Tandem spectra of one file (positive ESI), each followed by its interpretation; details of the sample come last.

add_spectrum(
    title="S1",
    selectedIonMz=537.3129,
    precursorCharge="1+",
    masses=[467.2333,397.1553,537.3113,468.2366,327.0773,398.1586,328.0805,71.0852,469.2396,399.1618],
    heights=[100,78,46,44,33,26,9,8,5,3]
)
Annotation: [M+H]+ of C33H45O4P; a weak lead is tris[4-(2-methylbutan-2-yl)phenyl] phosphate, CCC(C)(C)c1ccc(OP(=O)(Oc2ccc(C(C)(C)CC)cc2)Oc2ccc(C(C)(C)CC)cc2)cc1 or something close to it. Retention 701 s.
Candidates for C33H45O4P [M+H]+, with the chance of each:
  42% tris[4-(2-methylbutan-2-yl)phenyl] phosphate, CCC(C)(C)c1ccc(OP(=O)(Oc2ccc(C(C)(C)CC)cc2)Oc2ccc(C(C)(C)CC)cc2)cc1
  10% tris[2-(2-methylbutan-2-yl)phenyl] phosphate, CCC(C)(C)c1ccccc1OP(=O)(Oc1ccccc1C(C)(C)CC)Oc1ccccc1C(C)(C)CC
  48% other
Assigned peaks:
  71.0852: C5H11+
  327.0773: C18H16O4P+
  397.1553: C23H26O4P+ (loss of C10H20)
  467.2333: C28H36O4P+ (loss of C5H10)
  537.3113: C33H46O4P+ precursor

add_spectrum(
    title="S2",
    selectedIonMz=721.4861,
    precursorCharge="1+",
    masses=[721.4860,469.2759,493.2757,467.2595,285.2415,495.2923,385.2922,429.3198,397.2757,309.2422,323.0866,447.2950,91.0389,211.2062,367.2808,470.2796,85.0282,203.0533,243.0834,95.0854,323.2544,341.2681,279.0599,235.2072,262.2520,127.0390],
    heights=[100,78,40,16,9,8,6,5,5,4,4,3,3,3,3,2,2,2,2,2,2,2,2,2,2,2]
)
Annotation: No formula scored well. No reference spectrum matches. Retention 704 s.

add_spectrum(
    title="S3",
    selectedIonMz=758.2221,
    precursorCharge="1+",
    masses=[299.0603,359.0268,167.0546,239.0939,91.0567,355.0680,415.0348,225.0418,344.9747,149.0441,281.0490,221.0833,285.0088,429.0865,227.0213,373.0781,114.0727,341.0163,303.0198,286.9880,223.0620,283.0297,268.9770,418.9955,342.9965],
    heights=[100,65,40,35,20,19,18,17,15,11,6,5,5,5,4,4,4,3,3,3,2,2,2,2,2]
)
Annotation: Reads as siloxane background ion. Retention 705 s.

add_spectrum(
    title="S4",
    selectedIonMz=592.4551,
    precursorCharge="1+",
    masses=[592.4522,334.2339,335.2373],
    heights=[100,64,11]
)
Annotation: C33H63NNaO6+; most likely C33H63NO6 as [M+Na]+. No structure assigned. Retention 721 s.
Candidates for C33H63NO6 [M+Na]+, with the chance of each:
  12% CC(C)CCCCCCCCCCC(CC(=O)NCC(=O)O)OC(=O)CC(O)CCCCCCCCCC(C)C (in silico)
  5% COC(=O)CNC(=O)CC(CCCCCCCCCC(C)C)OC(=O)CC(O)CCCCCCCCCC(C)C (in silico)
  83% other
Assigned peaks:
  334.2339: C18H33NNaO3+
  592.4522: C33H63NNaO6+ precursor

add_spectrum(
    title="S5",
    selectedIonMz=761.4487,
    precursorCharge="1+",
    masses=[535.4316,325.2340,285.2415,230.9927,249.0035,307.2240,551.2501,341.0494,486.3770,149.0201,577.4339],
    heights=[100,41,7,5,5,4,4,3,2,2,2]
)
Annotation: A weak lead: SQDG 28:0, C37H70O12S, [M+Na]+. Retention 726 s.
Assigned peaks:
  230.9927: C6H8NaO6S+
  249.0035: C6H10NaO7S+
  285.2415: C17H33O3+
  307.2240: C17H32NaO3+
  325.2340: C17H34NaO4+
  551.2501: C25H43O11S+

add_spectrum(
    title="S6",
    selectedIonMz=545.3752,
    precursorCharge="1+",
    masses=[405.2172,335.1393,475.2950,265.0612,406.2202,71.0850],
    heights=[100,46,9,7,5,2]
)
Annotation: C33H54O4P+; most likely C33H53O4P as [M+H]+. No structure assigned. Retention 733 s.
Candidates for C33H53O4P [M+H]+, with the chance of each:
  17% CCC(C)(C)c1ccc(OP(=O)(OC)Oc2ccc(C(C)(C)CC)cc2C(C)(C)CC)c(C(C)(C)CC)c1 (in silico)
  83% other
Assigned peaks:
  265.0612: C13H14O4P+
  335.1393: C18H24O4P+
  405.2172: C23H34O4P+ (loss of C10H20)
  475.2950: C28H44O4P+ (loss of C5H10)

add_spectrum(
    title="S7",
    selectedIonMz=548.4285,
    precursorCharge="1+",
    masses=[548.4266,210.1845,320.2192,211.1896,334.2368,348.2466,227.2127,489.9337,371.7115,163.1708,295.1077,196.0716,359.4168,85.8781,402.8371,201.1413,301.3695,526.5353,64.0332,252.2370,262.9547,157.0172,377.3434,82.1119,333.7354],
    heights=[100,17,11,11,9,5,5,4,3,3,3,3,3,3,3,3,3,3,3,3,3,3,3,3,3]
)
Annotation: Tentative composition C31H59NNaO5+. This scan alone may not settle the call. Retention 745 s.

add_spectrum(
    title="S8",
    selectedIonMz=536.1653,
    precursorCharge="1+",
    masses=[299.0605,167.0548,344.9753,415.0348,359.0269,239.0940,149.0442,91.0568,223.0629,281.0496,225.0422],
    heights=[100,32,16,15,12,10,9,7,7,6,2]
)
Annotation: Reads as siloxane background ion. Retention 758 s.

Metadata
Source given for the study: environmental samples
Acquired on: LTQ Orbitrap Elite
Material: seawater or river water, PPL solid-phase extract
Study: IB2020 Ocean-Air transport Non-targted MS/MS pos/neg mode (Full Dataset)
